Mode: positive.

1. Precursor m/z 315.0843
strong (>30%): 315.0840 [precursor]
medium (5-30%): 227.0318 [C11H8NaO4+] 153.0183 [C7H5O4+]
weak (<5%): 150.9505 95.9431
Interpretation: Best ion formula, uncertain: C15H16NaO6+. RT 39 s.

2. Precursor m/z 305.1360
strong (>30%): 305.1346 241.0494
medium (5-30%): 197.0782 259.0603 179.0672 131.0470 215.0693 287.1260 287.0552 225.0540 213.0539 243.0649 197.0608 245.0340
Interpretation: Best ion formula, uncertain: C15H22NaO5+. RT 44 s.

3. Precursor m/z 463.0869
strong (>30%): 287.0548 [C15H11O6+] 301.0705 [C16H13O6+]
medium (5-30%): 286.0469 [C15H10O6+•] 85.0286 [C4H5O2+]
weak (<5%): 131.0338 [C5H7O4+] 113.0231 [C5H5O3+] 73.0286 141.0180
Interpretation: [M+H]+ of C21H18O12; a weak lead is Luteolin 7-glucuronide, O=C(O)C1OC(Oc2cc(O)c3c(=O)cc(-c4ccc(O)c(O)c4)oc3c2)C(O)C(O)C1O or something close to it. Class: Flavonoids. RT 93 s.
Chance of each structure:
  Scutellarein-7-glucuronide, O=C(O)C1OC(Oc2cc3oc(-c4ccc(O)cc4)cc(=O)c3c(O)c2O)C(O)C(O)C1O as [M+H]+: 0.28
  Luteolin 7-glucuronide, O=C(O)C1OC(Oc2cc(O)c3c(=O)cc(-c4ccc(O)c(O)c4)oc3c2)C(O)C(O)C1O as [M+H]+: 0.13
  O=C(O)C1OC(Oc2cc3c(O)cc(O)cc3[o+]c2-c2ccc(O)c(O)c2)C(O)C(O)C1O as [M]+: 0.05
  Isoscutellarein 8-o-glucuronide, O=C(O)C1OC(Oc2c(O)cc(O)c3c(=O)cc(-c4ccc(O)cc4)oc23)C(O)C(O)C1O as [M+H]+: 0.04
  O=C(O)C1OC(Oc2cc(O)c3cc(O)c(-c4ccc(O)c(O)c4)[o+]c3c2)C(O)C(O)C1O as [M]+: 0.03
  other: 0.47

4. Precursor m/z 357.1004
strong (>30%): 235.0965 [C13H15O4+ (piece *CCc1c(O)cc(OC)c2c1OC(C)CC2=O)]
medium (5-30%): 357.1002 [precursor] 193.0494 [C10H9O4+] 220.0729
Interpretation: Likely COc1cc(O)c(CCSCC(O)C(=O)O)c2c1C(=O)CC(C)O2 (C16H20O7S, [M+H]+). Class: Benzopyrans. RT 101 s.
Chance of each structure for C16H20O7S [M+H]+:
  COc1cc(O)c(CCSCC(O)C(=O)O)c2c1C(=O)CC(C)O2: 0.71
  other: 0.29

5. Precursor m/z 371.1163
strong (>30%): 235.0966 [C13H15O4+]
medium (5-30%): 193.0495 [C10H9O4+] 371.1159 [precursor] 220.0732
Interpretation: Best ion formula, uncertain: C17H23O7S+. RT 181 s.

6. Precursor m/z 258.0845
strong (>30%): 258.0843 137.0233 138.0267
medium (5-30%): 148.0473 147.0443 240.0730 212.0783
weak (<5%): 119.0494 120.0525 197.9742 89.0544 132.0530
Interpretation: Losses from the precursor: H2O to 240.0730, CH2O2 to 212.0783. RT 187 s.

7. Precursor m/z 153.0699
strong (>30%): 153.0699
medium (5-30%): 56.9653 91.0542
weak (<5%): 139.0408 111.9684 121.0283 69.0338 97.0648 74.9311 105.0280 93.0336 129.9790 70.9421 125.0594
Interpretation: The ion is C12H9+. Possibly formed in the source. RT 227 s.

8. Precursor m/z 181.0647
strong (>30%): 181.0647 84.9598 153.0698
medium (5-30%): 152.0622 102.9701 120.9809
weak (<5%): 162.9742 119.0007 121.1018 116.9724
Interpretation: Likely formula C13H8O ([M+H]+, ion C13H9O+). RT 228 s.

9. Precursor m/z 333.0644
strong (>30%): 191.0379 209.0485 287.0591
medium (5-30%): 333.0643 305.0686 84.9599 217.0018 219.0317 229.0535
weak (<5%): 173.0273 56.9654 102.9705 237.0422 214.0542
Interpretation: Losses from the precursor: CO to 305.0686, CH2O2 to 287.0591. RT 228 s.

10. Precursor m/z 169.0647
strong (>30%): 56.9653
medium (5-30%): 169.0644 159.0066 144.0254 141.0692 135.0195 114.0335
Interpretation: Best ion formula, uncertain: C12H9O+. Some main peaks are unassigned, so the spectrum may be mixed. RT 230 s.

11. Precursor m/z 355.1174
strong (>30%): 355.1173 [precursor] 283.0602 [C16H11O5+]
medium (5-30%): 337.1072 [C20H17O5+] 309.1122 [C19H17O4+]
Interpretation: Likely formula C20H18O6 ([M+H]+, ion C20H19O6+). RT 238 s.
Chance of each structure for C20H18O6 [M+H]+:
  erythrinin c, CC(C)(O)C1Cc2c(cc3occ(-c4ccc(O)cc4)c(=O)c3c2O)O1: 0.33
  CC1(C)Oc2c(c(O)cc3occ(-c4ccc(O)cc4)c(=O)c23)CC1O: 0.10
  Gancaonin C, CC(=CCc1c(O)cc(O)c2c(=O)c(-c3ccc(O)cc3)coc12)CO: 0.06
  CC(C)(O)C1Cc2c(cc(O)c3c(=O)c(-c4ccc(O)cc4)coc23)O1: 0.04
  CC(=CCc1c(O)cc2occ(-c3ccc(O)cc3)c(=O)c2c1O)CO: 0.03
  other: 0.44

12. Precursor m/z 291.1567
strong (>30%): 291.1565 [precursor]
medium (5-30%): 197.0782 [C8H14NaO4+] 235.1794 203.1041 [C11H16NaO2+]
weak (<5%): 197.2043 199.7700 111.8926 75.0619
Interpretation: Best ion formula, uncertain: C15H24NaO4+. RT 239 s.

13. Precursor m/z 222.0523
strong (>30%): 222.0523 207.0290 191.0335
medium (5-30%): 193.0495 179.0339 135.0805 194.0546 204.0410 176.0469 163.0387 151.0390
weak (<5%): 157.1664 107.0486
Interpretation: Tentative formulas, best first: C7H13NO5P+ (67% of fragment height). Top candidate: [M+H]+ of C7H12NO5P. Assuming C7H13NO5P+: fragment formulas: 204.0410 C7H11NO4P+, 176.0469 C6H11NO3P+, 107.0486 C7H7O+. Losses from the precursor: H2O to 204.0410, CH2O2 to 176.0469. RT 243 s.

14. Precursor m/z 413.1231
strong (>30%): 413.1228 [precursor] 341.0655 [C18H13O7+]
medium (5-30%): 326.0413 [C17H10O7+•] 341.0270 273.3019 149.9811
weak (<5%): 311.0556 [C17H11O6+] 121.9250 107.9356 112.8985 82.1105
Interpretation: Best ion formula, uncertain: C22H21O8+. RT 253 s.

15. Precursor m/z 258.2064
strong (>30%): 240.1957 [C14H26NO2+] 74.0967 [C4H12N+] 71.0858 [C5H11+] 99.0805 [C6H11O+] 57.0704 [C4H9+] 142.1226 [C8H16NO+]
medium (5-30%): 167.1065 141.1271 [C9H17O+] 85.0285 [C4H5O2+] 128.1070 [C7H14NO+] 258.2062 [precursor] 139.1117 [C9H15O+] 81.0701 [C6H9+] 111.0441 [C6H7O2+]
Interpretation: Likely the lipid FA 10:1;O2 amide of isobutylamine (C14H27NO3, [M+H]+). RT 254 s.

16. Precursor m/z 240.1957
strong (>30%): 240.1957 [precursor] 71.0858 [C5H11+] 99.0803 [C6H11O+] 57.0703 [C4H9+]
medium (5-30%): 142.1226 [C8H16NO+] 74.0966 [C4H12N+] 141.1271 [C9H17O+] 167.1067 [C10H15O2+] 212.2011 [C13H26NO+] 81.0699 [C6H9+] 139.1111 [C9H15O+]
weak (<5%): 156.1387 [C9H18NO+] 93.0699 [C7H9+] 114.0309
Interpretation: A weak lead: FA 10:2;O amide of isobutylamine, C14H25NO2, [M+H]+. RT 255 s.

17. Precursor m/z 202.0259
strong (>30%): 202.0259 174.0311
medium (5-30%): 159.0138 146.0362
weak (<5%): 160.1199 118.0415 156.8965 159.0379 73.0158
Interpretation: Tentative formulas, best first: C8H9ClNO3+ (61% of fragment height). Losses from the precursor: CO to 174.0311. RT 272 s.

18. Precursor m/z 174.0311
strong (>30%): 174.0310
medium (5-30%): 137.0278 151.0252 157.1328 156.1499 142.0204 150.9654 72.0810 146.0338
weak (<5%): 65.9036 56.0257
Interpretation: Unknown. RT 273 s.

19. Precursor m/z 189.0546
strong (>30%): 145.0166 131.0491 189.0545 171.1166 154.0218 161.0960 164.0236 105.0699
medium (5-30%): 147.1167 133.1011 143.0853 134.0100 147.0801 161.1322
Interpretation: Best ion formula, uncertain: C11H9O3+. Some main peaks are unassigned, so the spectrum may be mixed. RT 275 s.

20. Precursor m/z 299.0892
strong (>30%): 123.0439 [C7H7O2+] 107.0490 [C7H7O+]
medium (5-30%): 189.1270 147.0802 [C10H11O+] 133.0647 [C9H9O+]
weak (<5%): 187.1116 149.0596 163.0748
Interpretation: Best ion formula, uncertain: C15H16NaO5+. RT 296 s.

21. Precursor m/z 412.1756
strong (>30%): 412.1754 [precursor]
medium (5-30%): 356.1123 [C19H18NO6+] 270.0402 [C14H8NO5+] 320.0918 338.1027 [C19H16NO5+] 376.1575 268.0587 344.1128 [C18H18NO6+] 394.1649 [C23H24NO5+] 308.0921 [C18H14NO4+] 322.1073 [C19H16NO4+] 201.9725 83.0181 229.2334
Interpretation: Best ion formula, uncertain: C23H26NO6+. RT 298 s.

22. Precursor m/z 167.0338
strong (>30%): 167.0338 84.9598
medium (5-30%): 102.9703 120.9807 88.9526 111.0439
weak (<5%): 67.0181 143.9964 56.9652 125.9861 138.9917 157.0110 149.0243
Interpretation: Reads as calcium adduct ion (CaC3H10N3ONa+). RT 298 s.

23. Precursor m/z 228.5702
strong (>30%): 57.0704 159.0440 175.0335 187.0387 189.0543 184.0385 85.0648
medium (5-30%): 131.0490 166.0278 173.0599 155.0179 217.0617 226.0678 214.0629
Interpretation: No annotation. RT 322 s.

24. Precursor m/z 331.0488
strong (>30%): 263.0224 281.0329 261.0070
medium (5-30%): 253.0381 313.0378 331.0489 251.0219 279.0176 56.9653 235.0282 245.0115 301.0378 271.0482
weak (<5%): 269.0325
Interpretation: Tentative formulas, best first: C13H15O8S+ (81% of fragment height). Losses from the precursor: H2O to 313.0378. RT 322 s.

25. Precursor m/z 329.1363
strong (>30%): 329.1354 [precursor] 269.1149 [C15H18NaO3+]
medium (5-30%): 229.1218 [C15H17O2+]
weak (<5%): 125.9503 164.8651 295.7965 203.7804 211.9029 120.1357 173.1329 [C13H17+] 201.1259 97.9801 50.9810
Interpretation: Likely formula C17H22O5 ([M+Na]+, ion C17H22NaO5+). Class: Prenol lipids. RT 340 s.
Chance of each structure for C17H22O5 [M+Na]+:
  Matricin, CC(=O)OC1CC(C)=C2C=CC(C)(O)C2C2OC(=O)C(C)C12: 0.09
  Xanthinin, C=C1C(=O)OC2CC(C)C(C(CC(C)=O)OC(C)=O)=CCC12: 0.03
  other: 0.88

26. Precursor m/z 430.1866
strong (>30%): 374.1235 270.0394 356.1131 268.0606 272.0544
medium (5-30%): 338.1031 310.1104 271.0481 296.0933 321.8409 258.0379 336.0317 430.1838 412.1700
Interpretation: Tentative formulas, best first: C23H28NO7+ (66% of fragment height). Top candidate: [M+H]+ of C23H27NO7. Assuming C23H28NO7+: fragments: 374.1235 C19H20NO7+, 356.1131 C19H18NO6+, 272.0544 C14H10NO5+, 270.0394 C14H8NO5+, 268.0606 C15H10NO4+. Losses from the precursor: C4H8 to 374.1235. RT 361 s.

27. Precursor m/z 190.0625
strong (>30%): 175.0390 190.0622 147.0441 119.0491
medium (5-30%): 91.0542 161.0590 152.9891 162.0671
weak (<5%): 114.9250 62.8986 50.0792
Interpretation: Tentative formulas, best first: C7H13NO3P+ (67% of fragment height). Fragments with one fitting formula: 91.0542 C7H7+. RT 374 s.

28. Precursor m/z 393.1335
strong (>30%): 179.0338 [C9H7O4+] 393.1331 [precursor] 283.0964 [C17H15O4+]
medium (5-30%): 197.0443 [C9H9O5+] 167.0338 [C8H7O4+] 271.0959 [C16H15O4+] 91.0541 [C7H7+] 123.0440 [C7H7O2+]
weak (<5%): 131.0490 [C9H7O+] 265.0872
Interpretation: [M+H]+ of C23H20O6; a weak lead is COc1cc(O)c(C(=O)C=Cc2ccccc2)c(O)c1Cc1cccc(O)c1O or something close to it. Class: Diarylheptanoids. RT 376 s.

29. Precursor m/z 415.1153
strong (>30%): 415.1150 [precursor]
medium (5-30%): 293.0783 [C16H14NaO4+] 311.0520 [C15H12NaO6+] 180.9841
weak (<5%): 174.1891 54.0245
Interpretation: Best ion formula, uncertain: C23H20NaO6+. RT 376 s.

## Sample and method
MS platform: Q Exactive
Preparation in this study: Natural product library plates analysed by LC-MS/MS, Q Exactive, positive ionisation mode.
Method: Q Exactive, positive mode
Material: natural product library plate
Data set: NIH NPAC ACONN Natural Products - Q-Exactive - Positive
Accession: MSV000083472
